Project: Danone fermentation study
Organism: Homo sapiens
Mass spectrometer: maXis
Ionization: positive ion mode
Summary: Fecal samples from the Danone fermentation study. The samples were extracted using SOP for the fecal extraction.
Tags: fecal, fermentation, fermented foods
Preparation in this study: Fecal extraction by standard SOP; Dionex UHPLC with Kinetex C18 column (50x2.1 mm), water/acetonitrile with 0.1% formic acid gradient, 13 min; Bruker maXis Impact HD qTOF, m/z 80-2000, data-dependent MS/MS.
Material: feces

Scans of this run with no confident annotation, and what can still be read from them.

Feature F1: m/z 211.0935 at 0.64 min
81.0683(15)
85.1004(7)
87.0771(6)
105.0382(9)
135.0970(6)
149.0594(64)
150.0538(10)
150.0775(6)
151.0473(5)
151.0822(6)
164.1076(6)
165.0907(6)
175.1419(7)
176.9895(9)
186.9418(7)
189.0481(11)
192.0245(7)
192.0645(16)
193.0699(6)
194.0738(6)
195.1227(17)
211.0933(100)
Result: Best ion formula, uncertain: C9H16NaO4+. This scan alone may not settle the call.

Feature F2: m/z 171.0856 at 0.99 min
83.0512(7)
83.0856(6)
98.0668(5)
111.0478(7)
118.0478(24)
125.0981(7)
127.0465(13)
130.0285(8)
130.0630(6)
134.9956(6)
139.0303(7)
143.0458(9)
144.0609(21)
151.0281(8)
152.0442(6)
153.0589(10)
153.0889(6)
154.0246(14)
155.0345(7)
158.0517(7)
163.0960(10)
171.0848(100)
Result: Small ions: 83.0856 C6H11+.

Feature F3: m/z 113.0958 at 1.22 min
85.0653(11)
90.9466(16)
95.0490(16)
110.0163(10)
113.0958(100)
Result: Best ion formula, uncertain: C7H13O+.

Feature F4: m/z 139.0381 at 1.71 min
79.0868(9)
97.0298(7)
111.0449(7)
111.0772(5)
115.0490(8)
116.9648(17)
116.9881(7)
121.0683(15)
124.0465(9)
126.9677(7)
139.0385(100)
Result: Best ion formula, uncertain: C7H7O3+. This scan alone may not settle the call.

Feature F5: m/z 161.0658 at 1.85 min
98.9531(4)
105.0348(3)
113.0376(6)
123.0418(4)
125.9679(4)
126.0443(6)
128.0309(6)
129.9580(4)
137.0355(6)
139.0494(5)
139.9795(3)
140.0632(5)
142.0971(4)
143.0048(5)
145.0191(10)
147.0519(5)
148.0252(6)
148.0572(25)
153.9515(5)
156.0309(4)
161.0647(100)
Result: Not annotated.

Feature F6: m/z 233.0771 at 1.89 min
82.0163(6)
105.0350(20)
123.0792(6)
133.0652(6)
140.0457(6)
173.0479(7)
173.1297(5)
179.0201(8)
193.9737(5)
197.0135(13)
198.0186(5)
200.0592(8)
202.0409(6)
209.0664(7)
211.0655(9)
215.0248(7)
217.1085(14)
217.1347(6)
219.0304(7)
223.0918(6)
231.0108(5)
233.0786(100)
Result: Best ion formula, uncertain: C11H14NaO4+. This ion alone may not settle the call.

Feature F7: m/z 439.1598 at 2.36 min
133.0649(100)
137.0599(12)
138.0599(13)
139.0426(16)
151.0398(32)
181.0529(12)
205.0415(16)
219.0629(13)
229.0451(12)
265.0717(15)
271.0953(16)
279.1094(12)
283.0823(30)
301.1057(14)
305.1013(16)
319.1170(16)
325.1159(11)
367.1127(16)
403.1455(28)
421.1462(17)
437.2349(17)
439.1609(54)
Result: Candidate ion formulas, none certain: C15H28N4O9P+ (95% of fragment height).

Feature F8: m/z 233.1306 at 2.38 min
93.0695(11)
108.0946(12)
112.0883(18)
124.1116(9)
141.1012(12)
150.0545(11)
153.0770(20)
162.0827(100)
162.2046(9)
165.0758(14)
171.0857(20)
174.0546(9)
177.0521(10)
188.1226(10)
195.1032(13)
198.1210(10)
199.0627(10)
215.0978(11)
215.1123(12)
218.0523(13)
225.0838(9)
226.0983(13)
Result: Small ions: 124.1116 C8H14N+, 93.0695 C7H9+.

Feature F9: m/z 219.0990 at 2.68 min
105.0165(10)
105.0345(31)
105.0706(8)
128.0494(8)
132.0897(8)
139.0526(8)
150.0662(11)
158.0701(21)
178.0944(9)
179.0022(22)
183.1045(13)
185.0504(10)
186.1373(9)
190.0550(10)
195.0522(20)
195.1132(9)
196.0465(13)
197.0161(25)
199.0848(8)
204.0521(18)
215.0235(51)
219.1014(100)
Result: Small ions: 105.0706 C8H9+.

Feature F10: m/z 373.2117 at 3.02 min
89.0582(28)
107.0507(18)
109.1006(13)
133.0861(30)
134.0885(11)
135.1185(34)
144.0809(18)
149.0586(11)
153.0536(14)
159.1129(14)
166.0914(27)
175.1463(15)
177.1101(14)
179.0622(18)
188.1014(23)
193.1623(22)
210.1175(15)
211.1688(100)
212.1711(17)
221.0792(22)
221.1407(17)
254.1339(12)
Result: Small ions: 144.0809 C10H10N+, 133.0861 C6H13O3+, 109.1006 C8H13+. Often a marker: 133.0861 (polyethylene glycol unit); isomers are possible.

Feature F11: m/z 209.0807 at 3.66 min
81.0679(4)
91.0538(5) [C7H7+]
95.0869(5)
105.0337(30) [C7H5O+]
109.0687(4)
109.0971(5)
123.1196(5)
135.1164(9)
145.0367(5)
145.1097(9)
149.0603(100) [C9H9O2+]
151.1110(12)
161.0090(7)
167.1055(9)
169.0690(5)
175.0280(6)
178.0314(5)
191.1034(7)
193.0202(5)
195.0209(5)
198.0918(4)
209.0809(15) [precursor]
Result: Ion C11H13O4+, likely [M+H]+ of C11H12O4; structure open. (p = 0.77)

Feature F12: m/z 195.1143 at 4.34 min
82.9892(100) [H4O3P+]
85.0647(5)
94.0777(3)
101.0008(12)
102.9442(3)
105.0378(4)
107.0462(3)
107.0749(4)
110.0551(4)
123.0793(3)
124.0420(5)
131.0501(3)
133.1015(3)
135.0463(6)
137.0757(3)
139.0511(17) [C4H12O3P+]
140.0556(3)
151.0895(3)
151.1462(3)
169.0873(3)
173.9785(3)
184.1056(3)
Result: Ion C8H20O3P+, likely [M+H]+ of C8H19O3P; structure open. This scan alone may not settle the call. (p = 0.83).
Possible structures for C8H19O3P [M+H]+ (probability): CCCCO[PH](=O)OCCCC, p=0.10; not listed, p=0.90

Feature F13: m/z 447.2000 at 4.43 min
89.0588(31) [C4H9O2+]
105.0348(15)
133.0628(16) [C7H10NaO+]
149.0241(23) [C8H5O3+]
149.0580(100) [C7H10NaO2+]
150.0143(14)
163.0745(20) [C10H11O2+]
189.1127(13) [C9H17O4+]
193.0869(16)
227.1279(27) [C12H19O4+]
229.0703(25) [C10H13O6+]
233.0753(24)
241.1448(19)
259.1597(21)
261.1112(14) [C15H17O4+]
281.1053(13)
333.0968(12)
341.0978(13)
376.2310(12)
411.2431(13)
429.2496(33)
445.2231(13)
Result: Tentatively Didrovaltrate, CC(=O)OC1CC2C(COC(=O)CC(C)C)=COC(OC(=O)CC(C)C)C2C12CO2 (C22H32O8, [M+Na]+). This scan alone may not settle the call. (p = 0.56).
Possible structures for C22H32O8 [M+Na]+ (probability): Didrovaltrate, CC(=O)OC1CC2C(COC(=O)CC(C)C)=COC(OC(=O)CC(C)C)C2C12CO2, p=0.56; not listed, p=0.44

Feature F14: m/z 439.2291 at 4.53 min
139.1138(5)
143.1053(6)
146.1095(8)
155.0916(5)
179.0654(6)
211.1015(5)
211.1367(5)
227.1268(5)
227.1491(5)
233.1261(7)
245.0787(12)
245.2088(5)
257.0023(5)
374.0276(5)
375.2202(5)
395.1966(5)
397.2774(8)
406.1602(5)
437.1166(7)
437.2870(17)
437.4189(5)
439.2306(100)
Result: No annotation.

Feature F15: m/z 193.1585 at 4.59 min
82.0648(4)
93.0699(52) [C7H9+]
95.0485(4) [C6H7O+]
95.0842(7)
105.0306(8)
107.0839(11)
108.0865(6)
109.1004(4)
116.9628(3)
119.0859(7) [C9H11+]
120.0943(4)
123.1176(8) [C9H15+]
133.1023(5)
135.1160(100) [C10H15+]
139.0388(3)
152.9699(3)
175.1122(6)
175.1523(17)
176.1534(3)
178.0463(4)
183.0679(4)
193.1568(15) [precursor]
Result: Ion C13H21O+, likely [M+H]+ of C13H20O; structure open. This scan alone may not settle the call. (p = 0.74).
Possible structures for C13H20O [M+H]+ (probability): Ionone, CC(=O)C=CC1C(C)=CCCC1(C)C, p=0.09; 1-(3-methyl-6-prop-1-en-2-ylcyclohex-2-en-1-yl)propan-2-one, C=C(C)C1CCC(C)=CC1CC(C)=O, p=0.05; pseudoionone, CC(=O)C=CC=C(C)CCC=C(C)C, p=0.03; not listed, p=0.83

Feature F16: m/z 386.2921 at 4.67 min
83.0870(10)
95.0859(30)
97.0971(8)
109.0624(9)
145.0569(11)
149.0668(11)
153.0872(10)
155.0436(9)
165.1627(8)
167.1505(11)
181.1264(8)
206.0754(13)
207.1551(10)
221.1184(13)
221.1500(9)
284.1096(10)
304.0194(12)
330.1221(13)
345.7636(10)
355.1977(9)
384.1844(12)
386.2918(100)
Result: Best ion formula, uncertain: C21H40NO5+. This scan alone may not settle the call.

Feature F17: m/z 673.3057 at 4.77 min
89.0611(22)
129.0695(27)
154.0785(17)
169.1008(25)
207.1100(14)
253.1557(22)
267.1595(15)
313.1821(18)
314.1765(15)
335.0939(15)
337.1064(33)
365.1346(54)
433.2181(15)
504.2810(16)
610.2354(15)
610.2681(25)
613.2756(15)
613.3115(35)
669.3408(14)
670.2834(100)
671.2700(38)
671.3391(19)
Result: Best ion formula, uncertain: C32H49O15+. This ion alone may not settle the call.

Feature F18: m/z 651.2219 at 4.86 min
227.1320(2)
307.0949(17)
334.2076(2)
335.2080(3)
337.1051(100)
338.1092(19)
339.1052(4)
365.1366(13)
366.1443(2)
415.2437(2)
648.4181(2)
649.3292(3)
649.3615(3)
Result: Ion formula C36H36NaO10+; adduct and structure open. This scan alone may not settle the call. (p = 0.93)

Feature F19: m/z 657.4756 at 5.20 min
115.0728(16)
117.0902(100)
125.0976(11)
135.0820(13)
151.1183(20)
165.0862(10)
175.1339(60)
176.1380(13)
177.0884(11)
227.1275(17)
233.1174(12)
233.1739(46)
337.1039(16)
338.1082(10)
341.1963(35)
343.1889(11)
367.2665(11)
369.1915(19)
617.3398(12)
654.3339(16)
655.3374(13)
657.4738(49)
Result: Ion formula C33H69O12+; adduct and structure open. This scan alone may not settle the call.

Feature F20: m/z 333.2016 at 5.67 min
89.0593(2)
105.0339(9) [C7H5O+]
109.0991(3)
149.0598(100) [C9H9O2+]
150.0599(9)
313.2506(2)
331.1567(3)
331.1912(11)
333.2049(33) [precursor]
Result: Best ion formula, uncertain: C18H30NaO4+. This ion alone may not settle the call. (p = 0.51)

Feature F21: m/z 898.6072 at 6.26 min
87.0452(4)
89.0580(7)
121.0640(5) [C8H9O+]
133.0849(26) [C6H13O3+]
147.0787(4)
165.0882(4)
175.0992(3) [C11H13NO+•]
177.1116(9) [C8H17O4+]
193.1229(3) [C12H17O2+]
221.1393(4) [C10H21O5+]
243.1175(4) [C19H15+]
247.2081(15)
265.1598(3) [C19H21O+]
273.2198(3) [C19H29O+]
291.2264(12)
292.2325(4)
297.1747(3)
335.2581(4) [C21H35O3+]
817.4490(5)
895.5507(4)
896.5807(3)
898.6077(100) [precursor]
Result: Ion C45H88NO16+, likely [M+NH4]+ of C45H84O16; structure open. This scan alone may not settle the call. (p = 0.70).
Possible structures for C45H84O16 [M+NH4]+ (probability): CCCCCCCCCc1ccc(OCCOCCOCCOCCOCCOCCOCCOCCOCCOCCOCCOCCOCCOCCOCCO)cc1, p=0.27; CCCCCCCCCc1ccccc1OCCOCCOCCOCCOCCOCCOCCOCCOCCOCCOCCOCCOCCOCCOCCO, p=0.03; not listed, p=0.70

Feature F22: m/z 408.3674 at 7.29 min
87.0460(11)
97.0655(8) [C6H9O+]
107.0849(15) [C8H11+]
114.0670(10)
123.1139(10)
151.0389(10)
173.1167(8) [C9H17O3+]
186.7856(8)
187.1489(8) [C14H19+]
191.1791(9) [C14H23+]
195.1236(47) [C8H19O5+]
196.1244(8)
239.1639(10)
242.1787(8)
267.1953(7)
360.3379(7)
379.2000(10)
391.2903(8)
391.3403(100) [C22H47O5+]
392.3417(8)
406.2187(10)
406.2979(17)
Result: Ion C22H50NO5+, likely [M+NH4]+ of C22H46O5; structure open. (p = 0.75).
Possible structures for C22H46O5 [M+NH4]+ (probability): 2-[2-[2-(2-tetradecoxyethoxy)ethoxy]ethoxy]ethanol, CCCCCCCCCCCCCCOCCOCCOCCOCCO, p=0.38; not listed, p=0.62
